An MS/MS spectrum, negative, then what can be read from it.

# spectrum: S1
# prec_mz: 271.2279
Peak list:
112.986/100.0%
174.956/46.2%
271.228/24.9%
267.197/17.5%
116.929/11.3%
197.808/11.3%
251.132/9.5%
Best ion formula, uncertain: C16H31O3-. Much of the strong signal is not assigned to this ion.
